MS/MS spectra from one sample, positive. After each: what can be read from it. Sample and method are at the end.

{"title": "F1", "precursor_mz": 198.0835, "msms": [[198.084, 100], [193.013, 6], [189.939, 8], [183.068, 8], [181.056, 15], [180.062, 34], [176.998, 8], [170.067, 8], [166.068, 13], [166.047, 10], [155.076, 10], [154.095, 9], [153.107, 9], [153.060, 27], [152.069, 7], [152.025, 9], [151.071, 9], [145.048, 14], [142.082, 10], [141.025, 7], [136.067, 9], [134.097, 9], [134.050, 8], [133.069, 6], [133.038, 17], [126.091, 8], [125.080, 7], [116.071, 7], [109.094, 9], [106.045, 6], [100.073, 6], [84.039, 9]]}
Ion formula C6H13N3NaO3+; adduct and structure open. This scan alone may not settle the call. tR 14 s.

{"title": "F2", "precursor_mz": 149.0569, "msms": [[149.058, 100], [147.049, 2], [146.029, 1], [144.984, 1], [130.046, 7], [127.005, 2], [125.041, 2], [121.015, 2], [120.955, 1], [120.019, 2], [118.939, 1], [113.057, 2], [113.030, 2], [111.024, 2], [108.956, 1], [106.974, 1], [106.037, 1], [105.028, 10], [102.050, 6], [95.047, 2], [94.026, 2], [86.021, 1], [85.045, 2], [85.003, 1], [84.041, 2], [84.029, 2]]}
Ion formula probably C7H10NaO2+. This scan alone may not settle the call. tR 18 s.

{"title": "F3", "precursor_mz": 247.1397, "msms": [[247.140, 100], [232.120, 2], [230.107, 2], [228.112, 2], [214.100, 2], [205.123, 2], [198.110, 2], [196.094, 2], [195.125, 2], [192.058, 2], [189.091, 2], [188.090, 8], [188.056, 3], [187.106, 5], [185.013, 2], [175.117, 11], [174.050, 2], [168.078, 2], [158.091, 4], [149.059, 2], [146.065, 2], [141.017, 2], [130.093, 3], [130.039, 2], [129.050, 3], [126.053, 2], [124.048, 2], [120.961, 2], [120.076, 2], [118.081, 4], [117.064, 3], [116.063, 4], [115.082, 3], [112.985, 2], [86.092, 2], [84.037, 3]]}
Ion formula C9H19N4O4+; adduct and structure open. This scan alone may not settle the call. tR 19 s.

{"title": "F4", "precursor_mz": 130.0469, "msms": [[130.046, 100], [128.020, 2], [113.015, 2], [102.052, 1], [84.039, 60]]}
Ion formula C3H9NNaO3+; adduct and structure open. This scan alone may not settle the call. tR 19 s.

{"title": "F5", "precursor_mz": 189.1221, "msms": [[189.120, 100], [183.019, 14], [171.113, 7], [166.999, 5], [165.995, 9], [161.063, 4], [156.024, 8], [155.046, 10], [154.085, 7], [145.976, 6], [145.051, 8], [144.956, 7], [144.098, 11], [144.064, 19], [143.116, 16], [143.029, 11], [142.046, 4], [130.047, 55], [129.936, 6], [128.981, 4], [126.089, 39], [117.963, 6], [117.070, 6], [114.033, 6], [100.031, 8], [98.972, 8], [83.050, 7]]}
Precursor loses H2O + NH3 to 154.085, C2H7N to 144.064, CH2O2 to 143.116. tR 19 s.

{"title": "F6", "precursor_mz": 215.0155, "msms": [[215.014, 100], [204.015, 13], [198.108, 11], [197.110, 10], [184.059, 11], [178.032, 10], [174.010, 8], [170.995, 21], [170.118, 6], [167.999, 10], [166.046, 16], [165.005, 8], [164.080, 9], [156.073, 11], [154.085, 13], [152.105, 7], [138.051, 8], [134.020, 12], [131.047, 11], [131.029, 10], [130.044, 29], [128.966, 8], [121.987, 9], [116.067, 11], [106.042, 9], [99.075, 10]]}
Ion formula probably C6H8NaO7+. This ion alone may not settle the call. tR 20 s.

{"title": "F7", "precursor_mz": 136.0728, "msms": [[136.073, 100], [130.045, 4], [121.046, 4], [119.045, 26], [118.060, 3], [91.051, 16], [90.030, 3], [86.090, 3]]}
Likely formula C6H11NO ([M+Na]+, ion C6H11NNaO+). This scan alone may not settle the call. tR 21 s.
Annotated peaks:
  90.030 C4H5NNa+ loss of C2H6O
  119.045 C6H8NaO+ loss of NH3
  136.073 precursor
Chance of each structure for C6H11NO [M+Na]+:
  N-isopropylacrylamide, C=CC(=O)NC(C)C (0.29)
  not listed (0.71)

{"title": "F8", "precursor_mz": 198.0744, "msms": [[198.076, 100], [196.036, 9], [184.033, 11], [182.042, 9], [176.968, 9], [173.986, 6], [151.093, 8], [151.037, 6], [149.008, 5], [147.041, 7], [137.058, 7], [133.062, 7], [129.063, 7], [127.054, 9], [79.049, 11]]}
Ion formula C9H12NO4+; adduct and structure open. This scan alone may not settle the call. tR 29 s.

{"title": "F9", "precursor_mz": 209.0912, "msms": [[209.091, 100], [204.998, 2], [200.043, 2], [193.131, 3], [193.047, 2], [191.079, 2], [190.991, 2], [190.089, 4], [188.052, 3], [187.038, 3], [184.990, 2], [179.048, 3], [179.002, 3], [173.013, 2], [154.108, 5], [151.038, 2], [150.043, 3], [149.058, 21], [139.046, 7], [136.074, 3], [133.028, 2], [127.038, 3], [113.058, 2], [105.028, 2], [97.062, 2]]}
Ion formula probably C10H13N2O3+. This scan alone may not settle the call. tR 31 s.

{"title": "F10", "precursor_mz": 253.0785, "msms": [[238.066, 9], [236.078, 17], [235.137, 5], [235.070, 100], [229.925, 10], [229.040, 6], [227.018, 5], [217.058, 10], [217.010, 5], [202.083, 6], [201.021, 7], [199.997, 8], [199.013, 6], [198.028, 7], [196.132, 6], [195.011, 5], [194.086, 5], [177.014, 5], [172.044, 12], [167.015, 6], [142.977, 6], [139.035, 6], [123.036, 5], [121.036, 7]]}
Precursor loses 2 H2O to 217.058. Candidate ion formulas, none certain: C9H14N2NaO5+ (score 0.26, explains 51%). tR 33 s.

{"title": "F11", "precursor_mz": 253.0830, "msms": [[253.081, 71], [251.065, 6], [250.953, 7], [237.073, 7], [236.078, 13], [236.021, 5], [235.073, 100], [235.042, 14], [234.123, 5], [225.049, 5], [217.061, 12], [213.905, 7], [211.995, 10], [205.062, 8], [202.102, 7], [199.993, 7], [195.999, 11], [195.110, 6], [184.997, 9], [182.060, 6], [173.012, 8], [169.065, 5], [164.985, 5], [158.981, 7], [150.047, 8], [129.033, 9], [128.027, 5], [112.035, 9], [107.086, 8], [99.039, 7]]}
Precursor loses H2O to 235.073, 2 H2O to 217.061. Candidate ion formulas, none certain: C9H18O6P+ (score 0.58, explains 39%). Top candidate: [M+H]+ of C9H17O6P. If C9H18O6P+: assigned ions: 235.073 C9H16O5P+, 217.061 C9H14O4P+, 205.062 C8H14O4P+, 129.033 C9H5O+, 107.086 C8H11+. tR 34 s.

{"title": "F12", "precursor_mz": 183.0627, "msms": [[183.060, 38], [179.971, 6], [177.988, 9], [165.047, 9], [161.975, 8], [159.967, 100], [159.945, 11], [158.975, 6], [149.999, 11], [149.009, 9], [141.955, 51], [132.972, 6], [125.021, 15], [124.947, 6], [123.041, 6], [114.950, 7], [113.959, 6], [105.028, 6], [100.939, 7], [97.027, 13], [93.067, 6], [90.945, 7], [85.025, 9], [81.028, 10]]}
Reads as inorganic or metal-containing ion. This scan alone may not settle the call. tR 41 s.

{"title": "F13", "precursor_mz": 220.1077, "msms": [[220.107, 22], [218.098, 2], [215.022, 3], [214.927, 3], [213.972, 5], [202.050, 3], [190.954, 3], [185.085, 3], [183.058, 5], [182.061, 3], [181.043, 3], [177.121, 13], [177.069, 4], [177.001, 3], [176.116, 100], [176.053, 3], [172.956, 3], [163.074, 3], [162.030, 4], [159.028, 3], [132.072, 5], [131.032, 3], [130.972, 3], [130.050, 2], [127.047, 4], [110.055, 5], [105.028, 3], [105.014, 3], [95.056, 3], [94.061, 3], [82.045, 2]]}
Ion formula probably C11H14N3O2+. The call may need more than this one scan. tR 42 s.
Annotated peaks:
  176.116 C10H14N3+ loss of CO2
  220.107 precursor

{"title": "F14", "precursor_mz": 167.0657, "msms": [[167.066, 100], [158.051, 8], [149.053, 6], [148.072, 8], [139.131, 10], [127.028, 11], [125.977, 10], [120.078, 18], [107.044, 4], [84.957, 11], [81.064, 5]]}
Ion formula probably C4H11N2O5+. This ion alone may not settle the call. tR 44 s.

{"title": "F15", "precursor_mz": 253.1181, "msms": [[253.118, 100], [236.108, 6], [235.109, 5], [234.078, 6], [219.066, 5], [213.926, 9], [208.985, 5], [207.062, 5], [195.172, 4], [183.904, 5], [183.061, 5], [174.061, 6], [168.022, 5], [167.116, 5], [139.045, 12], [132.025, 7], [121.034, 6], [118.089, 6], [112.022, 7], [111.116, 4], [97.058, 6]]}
Ion formula probably C12H17N2O4+. This scan alone may not settle the call. tR 48 s.

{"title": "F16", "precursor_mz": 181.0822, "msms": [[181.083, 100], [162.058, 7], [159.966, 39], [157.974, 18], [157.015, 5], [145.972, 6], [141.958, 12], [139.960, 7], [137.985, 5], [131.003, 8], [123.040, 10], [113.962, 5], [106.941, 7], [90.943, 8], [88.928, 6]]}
Ion formula probably C8H14NaO3+. This ion alone may not settle the call. tR 67 s.

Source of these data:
Organism: Homo sapiens
MS platform: maXis
Run details: clinical group: healthy; material: skin
Study: DrugMetabolism
Tags: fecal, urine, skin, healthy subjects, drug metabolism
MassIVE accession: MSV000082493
